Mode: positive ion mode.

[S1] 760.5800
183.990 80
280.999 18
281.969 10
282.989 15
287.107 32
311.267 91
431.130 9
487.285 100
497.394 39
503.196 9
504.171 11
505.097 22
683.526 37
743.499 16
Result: Ion formula C42H83NO8P+; adduct and structure open. A better scan would help confirm this. Some main peaks are unassigned, so the spectrum may be mixed. Observed at 2183 s.

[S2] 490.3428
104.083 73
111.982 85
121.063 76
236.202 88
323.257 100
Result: Tentative composition C29H49NO3P+. This ion alone may not settle the call. Observed at 2196 s.

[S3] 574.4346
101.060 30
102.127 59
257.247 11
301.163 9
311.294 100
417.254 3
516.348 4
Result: Fragments with one fitting formula: 102.127 C6H16N+, 101.060 C5H9O2+. Formula: undetermined. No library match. Observed at 2205 s.

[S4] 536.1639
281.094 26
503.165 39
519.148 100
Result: Likely siloxane background ion. A better scan would help confirm this. Observed at 2214 s.

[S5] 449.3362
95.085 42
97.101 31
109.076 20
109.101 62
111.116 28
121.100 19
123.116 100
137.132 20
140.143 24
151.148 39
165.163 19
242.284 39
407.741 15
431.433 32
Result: Fragments with one fitting formula: 165.163 C12H21+, 151.148 C11H19+, 140.143 C9H18N+, 137.132 C10H17+, 123.116 C9H15+, 121.100 C9H13+, 111.116 C8H15+, 109.101 C8H13+, 109.076 C6H9N2+, 97.101 C7H13+, 95.085 C7H11+. Tentative formulas, best first: C26H45N2O4+ (score 0.43, explains 73%). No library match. Observed at 2222 s.

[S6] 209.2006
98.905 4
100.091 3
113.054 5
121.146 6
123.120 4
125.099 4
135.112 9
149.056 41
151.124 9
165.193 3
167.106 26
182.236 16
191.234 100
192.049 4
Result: Ion formula C13H25N2+; adduct and structure open. A better scan would help confirm this. Some main peaks are unassigned, so the spectrum may be mixed. Observed at 2233 s.

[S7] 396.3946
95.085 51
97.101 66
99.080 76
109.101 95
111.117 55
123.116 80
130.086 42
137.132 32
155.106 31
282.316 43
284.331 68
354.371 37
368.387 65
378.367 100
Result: Fragments with one fitting formula: 137.132 C10H17+, 123.116 C9H15+, 111.117 C8H15+, 109.101 C8H13+, 99.080 C6H11O+, 97.101 C7H13+, 95.085 C7H11+. Formula: undetermined. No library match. Observed at 2235 s.

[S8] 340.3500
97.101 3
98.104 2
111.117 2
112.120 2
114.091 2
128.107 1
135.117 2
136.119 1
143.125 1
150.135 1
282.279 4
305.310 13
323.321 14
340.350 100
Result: Fragments with one fitting formula: 135.117 C10H15+, 111.117 C8H15+, 97.101 C7H13+. Formula: undetermined. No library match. Observed at 2241 s.

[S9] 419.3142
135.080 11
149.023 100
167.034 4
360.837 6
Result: Likely formula C26H42O4 ([M+H]+, ion C26H43O4+). Class: Benzene and substituted derivatives. Observed at 2245 s.
Annotated peaks: m/z 167.034 C8H7O4+; m/z 149.023 C8H5O3+; m/z 135.080 C9H11O+
Possible structures for C26H42O4 [M+H]+ (probability): Diisononyl phthalate, CC(C)CCCCCCOC(=O)c1ccccc1C(=O)OCCCCCCC(C)C, p=0.13; CCCCC(C)COC(=O)c1ccccc1C(=O)OCCC(C)CC(C)CCCC, p=0.07; Dinonyl phthalate, CCCCCCCCCOC(=O)c1ccccc1C(=O)OCCCCCCCCC, p=0.07; Octyl decyl phthalate, CCCCCCCCCCOC(=O)c1ccccc1C(=O)OCCCCCCCC, p=0.07; bis(2-ethylheptyl) benzene-1,2-dicarboxylate, CCCCCC(CC)COC(=O)c1ccccc1C(=O)OCC(CC)CCCCC, p=0.04; other, p=0.62

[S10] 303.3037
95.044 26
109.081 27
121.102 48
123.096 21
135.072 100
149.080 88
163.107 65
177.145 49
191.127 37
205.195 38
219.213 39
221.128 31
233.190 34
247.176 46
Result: Ion formula C22H39+; adduct and structure open. A better scan would help confirm this. Some main peaks are unassigned, so the spectrum may be mixed. Observed at 2253 s.

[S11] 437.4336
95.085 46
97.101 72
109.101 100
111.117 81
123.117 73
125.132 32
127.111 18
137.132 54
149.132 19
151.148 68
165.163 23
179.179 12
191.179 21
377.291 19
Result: Likely formula C29H56O2 ([M+H]+, ion C29H57O2+). Observed at 2257 s.
Annotated peaks: m/z 191.179 C14H23+; m/z 179.179 C13H23+; m/z 165.163 C12H21+; m/z 151.148 C11H19+; m/z 149.132 C11H17+; m/z 137.132 C10H17+; m/z 127.111 C8H15O+; m/z 125.132 C9H17+; m/z 123.117 C9H15+; m/z 111.117 C8H15+; m/z 109.101 C8H13+; m/z 97.101 C7H13+; m/z 95.085 C7H11+

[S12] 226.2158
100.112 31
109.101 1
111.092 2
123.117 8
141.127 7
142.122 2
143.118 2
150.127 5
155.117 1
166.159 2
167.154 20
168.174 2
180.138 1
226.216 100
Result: Tentative composition C14H28NO+. A better scan would help confirm this. Observed at 2259 s.
Annotated peaks: m/z 226.216 C14H28NO+ precursor; m/z 168.174 C11H22N+ loss of C3H6O; m/z 166.159 C11H20N+ loss of C3H8O; m/z 142.122 C8H16NO+ loss of C6H12; m/z 141.127 C9H17O+ loss of C5H11N; m/z 123.117 C9H15+ loss of C5H13NO; m/z 109.101 C8H13+ loss of C6H15NO; m/z 100.112 C6H14N+ loss of C8H14O

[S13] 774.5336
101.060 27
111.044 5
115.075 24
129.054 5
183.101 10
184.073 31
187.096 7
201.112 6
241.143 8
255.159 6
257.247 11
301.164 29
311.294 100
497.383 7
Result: Fragments with one fitting formula: 115.075 C6H11O2+, 101.060 C5H9O2+. Formula: undetermined. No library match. Observed at 2263 s.

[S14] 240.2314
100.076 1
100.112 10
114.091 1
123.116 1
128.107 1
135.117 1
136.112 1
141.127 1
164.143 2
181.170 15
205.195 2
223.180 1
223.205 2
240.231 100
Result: Tentative composition C15H30NO+. Observed at 2265 s.

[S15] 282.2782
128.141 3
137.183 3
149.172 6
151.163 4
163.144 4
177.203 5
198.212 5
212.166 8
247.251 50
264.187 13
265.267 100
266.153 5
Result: Tentative composition C18H36NO+. Some main peaks are unassigned, so the spectrum may be mixed. Observed at 2268 s.

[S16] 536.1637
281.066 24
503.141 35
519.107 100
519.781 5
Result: Likely siloxane background ion. A better scan would help confirm this. Observed at 2281 s.

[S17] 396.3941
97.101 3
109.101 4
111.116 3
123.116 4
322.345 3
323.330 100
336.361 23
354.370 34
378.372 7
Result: Tentative formulas, best first: C24H50N3O+ (score 0.23, explains 78%). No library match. Observed at 2293 s.

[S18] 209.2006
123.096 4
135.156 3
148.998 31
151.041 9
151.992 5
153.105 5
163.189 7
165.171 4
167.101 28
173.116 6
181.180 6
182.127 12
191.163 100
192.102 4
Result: Ion formula C13H25N2+; adduct and structure open. A better scan would help confirm this. Some main peaks are unassigned, so the spectrum may be mixed. Observed at 2302 s.

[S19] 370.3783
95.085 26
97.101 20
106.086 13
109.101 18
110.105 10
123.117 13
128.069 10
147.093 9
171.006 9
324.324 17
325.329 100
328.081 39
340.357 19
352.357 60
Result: Fragments with one fitting formula: 123.117 C9H15+, 109.101 C8H13+, 106.086 C4H12NO2+, 97.101 C7H13+, 95.085 C7H11+. Formula: undetermined. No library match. Observed at 2305 s.

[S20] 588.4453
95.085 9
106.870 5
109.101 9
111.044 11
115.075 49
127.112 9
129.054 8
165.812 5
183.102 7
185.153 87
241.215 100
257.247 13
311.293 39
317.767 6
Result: Tentative formulas, best first: C32H62NO8+ (score 0.58, explains 74%). If C32H62NO8+: assigned ions: 311.293 C20H39O2+, 257.247 C16H33O2+, 241.215 C15H29O2+, 185.153 C11H21O2+, 183.102 C10H15O3+, 129.054 C6H9O3+, 127.112 C8H15O+, 115.075 C6H11O2+, 111.044 C6H7O2+, 109.101 C8H13+, 95.085 C7H11+. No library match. Observed at 2316 s.

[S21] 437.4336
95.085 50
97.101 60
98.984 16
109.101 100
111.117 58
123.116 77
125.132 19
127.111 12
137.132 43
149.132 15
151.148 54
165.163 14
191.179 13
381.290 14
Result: Likely formula C29H56O2 ([M+H]+, ion C29H57O2+). Observed at 2324 s.
Annotated peaks: m/z 191.179 C14H23+; m/z 165.163 C12H21+; m/z 151.148 C11H19+; m/z 149.132 C11H17+; m/z 137.132 C10H17+; m/z 127.111 C8H15O+; m/z 125.132 C9H17+; m/z 123.116 C9H15+; m/z 111.117 C8H15+; m/z 109.101 C8H13+; m/z 97.101 C7H13+; m/z 95.085 C7H11+

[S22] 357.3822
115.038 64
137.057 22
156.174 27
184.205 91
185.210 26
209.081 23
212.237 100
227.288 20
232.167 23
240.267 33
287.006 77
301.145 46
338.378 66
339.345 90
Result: Fragments with one fitting formula: 156.174 C10H22N+, 115.038 C5H7O3+. Formula: undetermined. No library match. Observed at 2333 s.

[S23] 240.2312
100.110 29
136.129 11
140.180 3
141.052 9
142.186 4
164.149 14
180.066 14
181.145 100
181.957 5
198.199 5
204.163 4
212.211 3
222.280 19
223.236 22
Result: Tentative composition C15H30NO+. Some main peaks are unassigned, so the spectrum may be mixed. Observed at 2335 s.

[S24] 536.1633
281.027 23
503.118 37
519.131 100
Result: Likely siloxane background ion. A better scan would help confirm this. Observed at 2347 s.

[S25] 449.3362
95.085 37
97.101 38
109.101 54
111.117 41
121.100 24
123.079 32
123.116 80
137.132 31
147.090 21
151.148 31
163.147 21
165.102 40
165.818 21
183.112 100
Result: Fragments with one fitting formula: 163.147 C12H19+, 151.148 C11H19+, 137.132 C10H17+, 123.116 C9H15+, 121.100 C9H13+, 111.117 C8H15+, 109.101 C8H13+, 97.101 C7H13+, 95.085 C7H11+. Tentative formulas, best first: C26H45N2O4+ (score 0.47, explains 73%). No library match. Observed at 2362 s.

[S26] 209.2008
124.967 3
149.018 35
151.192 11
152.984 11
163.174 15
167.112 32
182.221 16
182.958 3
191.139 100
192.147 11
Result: Ion formula C13H25N2+; adduct and structure open. A better scan would help confirm this. Some main peaks are unassigned, so the spectrum may be mixed. Observed at 2368 s.

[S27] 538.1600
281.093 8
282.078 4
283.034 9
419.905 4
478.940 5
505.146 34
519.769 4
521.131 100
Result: Formula: undetermined. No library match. Observed at 2386 s.

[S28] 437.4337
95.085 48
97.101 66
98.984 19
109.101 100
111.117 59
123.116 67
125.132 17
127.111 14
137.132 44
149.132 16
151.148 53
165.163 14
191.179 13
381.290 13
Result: Likely formula C29H56O2 ([M+H]+, ion C29H57O2+). Observed at 2393 s.
Annotated peaks: m/z 191.179 C14H23+; m/z 165.163 C12H21+; m/z 151.148 C11H19+; m/z 149.132 C11H17+; m/z 137.132 C10H17+; m/z 127.111 C8H15O+; m/z 125.132 C9H17+; m/z 123.116 C9H15+; m/z 111.117 C8H15+; m/z 109.101 C8H13+; m/z 97.101 C7H13+; m/z 95.085 C7H11+

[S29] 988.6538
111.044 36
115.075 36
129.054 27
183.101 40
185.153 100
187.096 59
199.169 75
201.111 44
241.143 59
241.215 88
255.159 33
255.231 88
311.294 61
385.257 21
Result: Formula: undetermined. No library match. Observed at 2403 s.

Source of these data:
Sample origin: Homo sapiens
Mass spectrometer: LTQ Orbitrap Velos
Sample: method: lipidomics LC-MS/MS, HSST3 column, positive mode; material: primary lung fibroblasts; treatment: icMERS-CoV infection; time: 0 h
Title: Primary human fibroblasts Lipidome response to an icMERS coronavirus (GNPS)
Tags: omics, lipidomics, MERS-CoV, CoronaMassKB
